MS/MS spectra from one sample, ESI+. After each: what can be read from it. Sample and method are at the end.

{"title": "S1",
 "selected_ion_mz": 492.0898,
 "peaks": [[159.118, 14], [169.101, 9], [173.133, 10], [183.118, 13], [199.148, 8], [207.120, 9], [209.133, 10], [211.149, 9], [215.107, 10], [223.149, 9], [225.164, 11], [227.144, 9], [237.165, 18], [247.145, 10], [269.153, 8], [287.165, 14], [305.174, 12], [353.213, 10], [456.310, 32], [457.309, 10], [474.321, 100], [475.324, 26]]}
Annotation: By mass alone: 173.133 C13H17+, 169.101 C13H13+, 159.118 C12H15+. No formula scored well. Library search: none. Retention 647 s.

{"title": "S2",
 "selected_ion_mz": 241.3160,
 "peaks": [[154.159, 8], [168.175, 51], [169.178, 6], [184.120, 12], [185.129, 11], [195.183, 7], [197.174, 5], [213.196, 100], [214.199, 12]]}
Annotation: No formula scored well. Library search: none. Retention 401 s.

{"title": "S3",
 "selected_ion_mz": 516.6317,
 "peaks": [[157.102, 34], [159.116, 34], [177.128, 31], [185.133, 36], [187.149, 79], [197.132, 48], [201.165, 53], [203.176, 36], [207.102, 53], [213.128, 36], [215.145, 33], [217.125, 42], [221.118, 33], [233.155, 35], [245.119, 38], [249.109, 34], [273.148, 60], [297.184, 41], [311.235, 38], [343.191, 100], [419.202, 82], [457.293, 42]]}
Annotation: By mass alone: 159.116 C12H15+, 157.102 C12H13+. No formula scored well. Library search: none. Retention 681 s.

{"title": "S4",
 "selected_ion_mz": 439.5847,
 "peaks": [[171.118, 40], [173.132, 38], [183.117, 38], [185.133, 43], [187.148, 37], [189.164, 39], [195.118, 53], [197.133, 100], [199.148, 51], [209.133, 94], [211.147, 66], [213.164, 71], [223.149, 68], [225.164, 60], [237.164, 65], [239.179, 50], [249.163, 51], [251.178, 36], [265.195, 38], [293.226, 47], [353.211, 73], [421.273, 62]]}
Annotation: By mass alone: 173.132 C13H17+, 171.118 C13H15+. No formula scored well. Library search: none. Retention 795 s.

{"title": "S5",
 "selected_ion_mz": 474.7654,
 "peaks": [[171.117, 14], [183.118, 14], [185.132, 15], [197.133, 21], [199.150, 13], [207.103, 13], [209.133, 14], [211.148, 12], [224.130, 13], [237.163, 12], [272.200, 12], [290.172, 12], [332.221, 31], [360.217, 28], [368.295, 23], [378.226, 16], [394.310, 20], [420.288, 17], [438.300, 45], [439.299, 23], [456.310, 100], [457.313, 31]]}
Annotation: By mass alone: 171.117 C13H15+. No formula scored well. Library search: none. Retention 646 s.

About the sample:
Organism or sample type: Sorangium cellulosum
MS platform: maXis 4G
Study design: Method development for SPL-MS2, a data acquisition approach for LC-MS2 of myxobacterial extracts, compared with standard auto-MS2. Two Sorangium cellulosum strains were grown in several media, and extracts pooled from three biological replicates were measured in technical triplicate, together with medium blanks.
Extract: culture extract
Medium: H medium
Strain: So ceGT47
Method: SPL-MS2
Data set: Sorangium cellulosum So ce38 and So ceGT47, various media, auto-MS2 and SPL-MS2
